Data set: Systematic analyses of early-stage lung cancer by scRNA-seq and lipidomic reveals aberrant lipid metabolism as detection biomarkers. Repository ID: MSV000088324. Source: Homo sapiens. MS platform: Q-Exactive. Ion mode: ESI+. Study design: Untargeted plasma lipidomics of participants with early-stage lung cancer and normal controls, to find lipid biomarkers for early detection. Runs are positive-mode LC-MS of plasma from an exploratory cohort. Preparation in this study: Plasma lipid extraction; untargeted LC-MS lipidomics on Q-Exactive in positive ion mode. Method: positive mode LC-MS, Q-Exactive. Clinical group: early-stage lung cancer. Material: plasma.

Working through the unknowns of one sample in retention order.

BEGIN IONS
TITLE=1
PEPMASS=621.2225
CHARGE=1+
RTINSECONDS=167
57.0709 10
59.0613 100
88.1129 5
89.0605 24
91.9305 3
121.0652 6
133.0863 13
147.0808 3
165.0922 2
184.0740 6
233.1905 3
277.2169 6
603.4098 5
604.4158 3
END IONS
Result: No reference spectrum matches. No confident formula. Small ions: 89.0605 C4H9O2+, 88.1129 C5H14N+, 59.0613 C2H7N2+, 57.0709 C4H9+. Often a marker: 89.0605 (polyethylene glycol unit); isomers are possible.

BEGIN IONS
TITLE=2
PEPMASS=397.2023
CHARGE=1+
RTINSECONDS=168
59.0613 48
69.0344 12 C4H5O+
83.0500 13 C5H7O+
95.0499 14 C6H7O+
101.0239 29 C4H5O3+
107.0861 84 C8H11+
111.0446 11 C6H7O2+
119.0860 98 C9H11+
133.0652 47 C9H9O+
135.0808 100 C9H11O+
145.1015 11 C11H13+
207.1019 44 C12H15O3+
263.1281 20 C15H19O4+
397.2019 11 C24H29O5+ (precursor)
END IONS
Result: C24H29O5+; most likely C24H28O5 as [M+H]+. No structure assigned. Estimated probability 0.74.

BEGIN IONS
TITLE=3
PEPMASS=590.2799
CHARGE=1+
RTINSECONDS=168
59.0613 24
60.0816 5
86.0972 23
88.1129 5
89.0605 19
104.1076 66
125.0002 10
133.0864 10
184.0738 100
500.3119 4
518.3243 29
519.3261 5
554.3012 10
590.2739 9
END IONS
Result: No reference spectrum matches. No confident formula. Small ions: 104.1076 C5H14NO+, 89.0605 C4H9O2+, 88.1129 C5H14N+, 86.0972 C5H12N+, 60.0816 C3H10N+, 59.0613 C2H7N2+. Often a marker: 104.1076 (choline), 89.0605 (polyethylene glycol unit); isomers are possible.
